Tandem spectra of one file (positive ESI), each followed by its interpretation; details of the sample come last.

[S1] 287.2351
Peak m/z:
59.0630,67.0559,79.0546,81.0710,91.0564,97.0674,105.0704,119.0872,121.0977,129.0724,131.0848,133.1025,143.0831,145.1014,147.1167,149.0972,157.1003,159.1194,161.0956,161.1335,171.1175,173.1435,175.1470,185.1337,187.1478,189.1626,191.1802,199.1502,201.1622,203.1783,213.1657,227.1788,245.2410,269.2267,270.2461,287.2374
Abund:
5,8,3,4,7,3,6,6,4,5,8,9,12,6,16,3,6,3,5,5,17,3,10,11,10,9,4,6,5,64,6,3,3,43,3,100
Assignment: Precursor loses H2O to 269.2267. Tentative composition C20H31O+. A better scan would help confirm this. Observed at 8.1 min.

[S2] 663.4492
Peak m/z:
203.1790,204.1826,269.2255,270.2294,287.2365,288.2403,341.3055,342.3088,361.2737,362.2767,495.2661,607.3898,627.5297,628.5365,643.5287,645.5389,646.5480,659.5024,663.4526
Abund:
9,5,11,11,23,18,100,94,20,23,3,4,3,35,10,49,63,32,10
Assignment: Tentative composition C42H64O4P+. Observed at 8.1 min.

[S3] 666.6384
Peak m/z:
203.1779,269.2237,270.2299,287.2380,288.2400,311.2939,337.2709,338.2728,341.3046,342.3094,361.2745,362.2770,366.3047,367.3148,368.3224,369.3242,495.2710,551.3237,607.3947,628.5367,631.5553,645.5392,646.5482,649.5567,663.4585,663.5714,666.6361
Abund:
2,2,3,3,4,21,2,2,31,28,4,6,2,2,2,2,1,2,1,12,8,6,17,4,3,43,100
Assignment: Fragment formulas: 341.3046 C21H41O3+, 311.2939 C20H39O2+, 287.2380 C20H31O+. Tentative composition C42H84NO4+. Observed at 8.1 min.

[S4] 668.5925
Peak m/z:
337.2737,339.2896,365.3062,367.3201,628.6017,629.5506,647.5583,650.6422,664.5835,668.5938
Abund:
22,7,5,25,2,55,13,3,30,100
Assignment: Ion formula C42H79NNaO3+; adduct and structure open. A better scan would help confirm this. Observed at 8.1 min.

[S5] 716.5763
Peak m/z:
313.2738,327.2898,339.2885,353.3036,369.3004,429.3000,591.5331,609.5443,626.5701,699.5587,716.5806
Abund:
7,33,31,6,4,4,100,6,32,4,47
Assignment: Formula candidates: C44H78NO6+ 0.20. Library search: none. Observed at 8.2 min.

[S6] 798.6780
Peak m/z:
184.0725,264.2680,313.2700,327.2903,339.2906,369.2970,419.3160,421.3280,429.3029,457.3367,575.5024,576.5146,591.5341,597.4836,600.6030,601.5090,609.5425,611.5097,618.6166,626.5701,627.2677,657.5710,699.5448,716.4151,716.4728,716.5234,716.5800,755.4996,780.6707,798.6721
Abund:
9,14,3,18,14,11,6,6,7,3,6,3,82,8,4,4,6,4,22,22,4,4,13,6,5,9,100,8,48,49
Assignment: Precursor loses H2O to 780.6707, C6H12O6 to 618.6166. Main product ions: 780.6707 C47H90NO7+, 618.6166 C41H80NO2+, 591.5341 C38H71O4+. Tentative composition C47H92NO8+. Confidence 0.76. Observed at 8.2 min.

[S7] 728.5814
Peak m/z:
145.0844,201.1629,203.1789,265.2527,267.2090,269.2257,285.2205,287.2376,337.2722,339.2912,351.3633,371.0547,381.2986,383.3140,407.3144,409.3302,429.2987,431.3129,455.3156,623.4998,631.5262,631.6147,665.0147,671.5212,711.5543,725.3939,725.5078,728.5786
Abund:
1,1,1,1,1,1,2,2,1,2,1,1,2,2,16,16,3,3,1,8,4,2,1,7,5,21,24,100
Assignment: Precursor loses NH3 to 711.5543. Tentative composition C45H78NO6+. A better scan would help confirm this. Observed at 8.2 min.

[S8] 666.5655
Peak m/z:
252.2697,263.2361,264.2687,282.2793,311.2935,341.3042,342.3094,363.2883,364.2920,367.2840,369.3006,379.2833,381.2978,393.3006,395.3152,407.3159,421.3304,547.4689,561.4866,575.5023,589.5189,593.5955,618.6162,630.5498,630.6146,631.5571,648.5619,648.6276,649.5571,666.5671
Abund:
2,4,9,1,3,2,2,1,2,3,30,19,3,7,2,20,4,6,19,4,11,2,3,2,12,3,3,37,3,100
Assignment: Precursor loses C3H9NO2 to 575.5023. Peaks explained: 407.3159 C25H43O4+, 369.3006 C22H41O4+. Tentative composition C40H76NO6+. Confidence 0.82. Observed at 8.2 min.

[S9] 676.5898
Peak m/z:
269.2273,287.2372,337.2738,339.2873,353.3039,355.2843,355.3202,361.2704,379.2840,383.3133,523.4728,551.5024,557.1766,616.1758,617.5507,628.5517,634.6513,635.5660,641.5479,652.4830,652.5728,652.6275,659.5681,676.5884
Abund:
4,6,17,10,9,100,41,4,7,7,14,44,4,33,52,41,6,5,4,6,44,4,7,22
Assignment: Tentative composition C42H78NO5+. A better scan would help confirm this. Confidence 0.70. Observed at 8.3 min.
Possible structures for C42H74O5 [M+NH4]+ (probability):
  0.05 CCCCCC=CCC=CCC=CCC=CCCCC(=O)OC(CCO)COC(=O)CCCCCCCCCCCCCCCCC
  0.95 not listed

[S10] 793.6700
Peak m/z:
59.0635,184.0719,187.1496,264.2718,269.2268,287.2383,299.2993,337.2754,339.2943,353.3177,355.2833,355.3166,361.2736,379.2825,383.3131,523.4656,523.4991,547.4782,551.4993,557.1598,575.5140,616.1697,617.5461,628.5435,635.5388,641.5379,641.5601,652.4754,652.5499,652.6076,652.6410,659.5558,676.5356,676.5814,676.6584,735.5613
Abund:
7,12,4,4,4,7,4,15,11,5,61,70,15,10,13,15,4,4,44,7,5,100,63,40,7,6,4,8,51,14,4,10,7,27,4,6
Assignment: Tentative composition C52H89O5+. Observed at 8.3 min.

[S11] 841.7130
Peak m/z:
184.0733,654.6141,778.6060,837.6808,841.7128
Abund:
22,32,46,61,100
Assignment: Tentative composition C49H98N2O6P+. Observed at 8.3 min.

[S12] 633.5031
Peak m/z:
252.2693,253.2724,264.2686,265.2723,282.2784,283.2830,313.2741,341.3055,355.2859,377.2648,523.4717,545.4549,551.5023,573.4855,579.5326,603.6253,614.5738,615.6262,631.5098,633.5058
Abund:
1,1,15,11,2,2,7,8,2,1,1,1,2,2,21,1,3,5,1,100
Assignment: Ion formula C37H70NaO6+; adduct and structure open. This ion alone may not settle the call. Observed at 8.3 min.

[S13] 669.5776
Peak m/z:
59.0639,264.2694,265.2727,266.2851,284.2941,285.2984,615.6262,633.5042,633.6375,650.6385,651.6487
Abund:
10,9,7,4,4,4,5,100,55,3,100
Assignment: Reads as inorganic or metal-containing ion. Confidence 0.80. Observed at 8.3 min.

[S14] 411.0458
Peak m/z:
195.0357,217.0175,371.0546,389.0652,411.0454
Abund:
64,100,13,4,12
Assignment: Tentative composition C31H7O2+. May be an in-source fragment. Much of the strong signal is not assigned to this ion. Observed at 8.4 min.

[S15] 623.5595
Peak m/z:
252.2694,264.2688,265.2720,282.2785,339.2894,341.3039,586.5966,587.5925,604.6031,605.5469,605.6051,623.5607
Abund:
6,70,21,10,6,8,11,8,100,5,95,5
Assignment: Tentative composition C39H75O5+. Much of the strong signal is not assigned to this ion. Observed at 8.4 min.

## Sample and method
Species: Rattus norvegicus
Preparation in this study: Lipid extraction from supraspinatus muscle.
Study design: Rats received bilateral rotator cuff tears of the supraspinatus muscle. Muscle lipidomes were profiled at 0, 10, 30 and 60 days after surgery to follow changes over time.
Material: supraspinatus muscle
Setting: right shoulder
Time: 60 days after surgery
Health: rotator cuff tear
Dataset: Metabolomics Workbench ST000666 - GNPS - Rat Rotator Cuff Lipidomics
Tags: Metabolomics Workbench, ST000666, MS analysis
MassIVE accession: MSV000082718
